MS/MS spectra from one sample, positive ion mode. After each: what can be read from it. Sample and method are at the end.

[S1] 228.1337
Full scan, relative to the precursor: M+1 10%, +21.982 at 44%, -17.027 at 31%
70.0648|100.0 C4H8N+, 115.0861|54.1 C5H11N2O+, 84.0440|5.5 C4H6NO+, 114.0544|4.5 C5H8NO2+, 86.0596|3.4, 72.0804|3.1
Annotation?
[M+H]+ of C10H17N3O3; a weak lead is 1-[2-(propanoylamino)acetyl]pyrrolidine-2-carboxamide, CCC(=O)NCC(=O)N1CCCC1C(N)=O or something close to it. Likely class: Carboxylic acids and derivatives. (p = 0.51). RT = 207 s CE 35.
Possible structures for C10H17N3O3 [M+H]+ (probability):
- 1-[2-(propanoylamino)acetyl]pyrrolidine-2-carboxamide, CCC(=O)NCC(=O)N1CCCC1C(N)=O 0.51
- none of these 0.49

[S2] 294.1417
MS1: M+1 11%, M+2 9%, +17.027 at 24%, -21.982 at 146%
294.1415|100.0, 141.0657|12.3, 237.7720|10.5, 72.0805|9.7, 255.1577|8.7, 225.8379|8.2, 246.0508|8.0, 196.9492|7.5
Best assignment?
Ion formula C12H21N3NaO4+; adduct and structure open. This ion alone may not settle the call. RT = 210 s CE 35.

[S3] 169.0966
139.0861|100.0 C7H11N2O+, 70.0647|73.2 C4H8N+, 98.0594|55.0 C5H8NO+, 66.0511|22.3
Annotation?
C8H13N2O2+; most likely C8H12N2O2 as [M+H]+. No structure assigned. (p = 0.82). RT = 205 s CE 35.

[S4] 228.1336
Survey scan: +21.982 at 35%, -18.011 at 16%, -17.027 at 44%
70.0647|100.0 C4H8N+, 84.0440|48.7 C4H6NO+, 115.0860|44.7 C5H11N2O+, 145.0650|17.0, 183.1123|9.6 C9H15N2O2+, 98.0595|9.5 C5H8NO+, 72.0803|8.0 C4H10N+, 112.9803|6.5, 68.0213|6.5, 159.9619|5.7, 172.8094|5.4
Which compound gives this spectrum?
Best ion formula, uncertain: C10H18N3O3+. (p = 0.75). RT = 210 s CE 35.

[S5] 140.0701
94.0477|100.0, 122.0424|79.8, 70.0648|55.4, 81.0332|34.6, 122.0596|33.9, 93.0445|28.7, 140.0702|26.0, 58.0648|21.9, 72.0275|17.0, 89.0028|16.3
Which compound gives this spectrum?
Best ion formula, uncertain: C7H10NO2+. The spectrum may be mixed. RT = 209 s CE 35.

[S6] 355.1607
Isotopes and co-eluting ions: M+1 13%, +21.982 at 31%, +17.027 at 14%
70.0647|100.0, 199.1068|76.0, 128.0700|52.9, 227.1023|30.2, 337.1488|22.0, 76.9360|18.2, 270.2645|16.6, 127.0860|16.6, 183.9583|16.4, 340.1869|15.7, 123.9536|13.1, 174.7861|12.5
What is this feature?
Mass differences fit H2O to 337.1488. Tentative formulas, best first: C15H23N4O6+ (score 0.09, explains 55%). RT = 205 s CE 35.

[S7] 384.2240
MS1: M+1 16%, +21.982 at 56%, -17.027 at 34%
70.0648|100.0 C4H8N+, 117.0905|17.9 C6H13O2+, 186.1228|13.8 C8H16N3O2+, 296.1601|12.8, 86.0960|11.8 C5H12N+, 129.1020|10.8 C6H13N2O+, 127.0859|10.2 C6H11N2O+, 181.0968|10.0 C9H13N2O2+, 139.0495|9.4 C6H7N2O2+, 313.1501|9.2 C13H21N4O5+, 239.1382|9.0 C12H19N2O3+, 72.0804|8.7 C4H10N+, 243.1447|7.8 C10H19N4O3+, 353.2511|7.8, 217.2269|7.2
What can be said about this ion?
Best ion formula, uncertain: C17H30N5O5+. (p = 0.69). RT = 207 s CE 35.

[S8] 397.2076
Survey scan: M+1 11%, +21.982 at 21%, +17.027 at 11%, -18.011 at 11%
128.0701|100.0 C6H10NO2+, 70.0647|23.7 C4H8N+, 379.1963|19.5 C18H27N4O5+, 269.1123|13.4 C12H17N2O5+, 156.0649|11.2 C7H10NO3+, 308.1229|9.6 C14H18N3O5+, 72.0805|9.3 C4H10N+, 207.0277|7.6 C10H7O5+, 386.9530|7.5, 86.9550|6.6, 368.0840|6.1, 142.9313|6.0, 99.9956|5.4
Annotation?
Best ion formula, uncertain: C18H29N4O6+. (p = 0.66). RT = 206 s CE 35.

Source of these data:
Organism or sample type: Homo sapiens
MS platform: Obitrap ID-X Tribrid
Sample: time: 834 days post-mortem; clinical group: deceased body donor; decomposition stage: Skeletonised; method: HILIC, positive ESI, metabolomics; material: tibial bone
Study: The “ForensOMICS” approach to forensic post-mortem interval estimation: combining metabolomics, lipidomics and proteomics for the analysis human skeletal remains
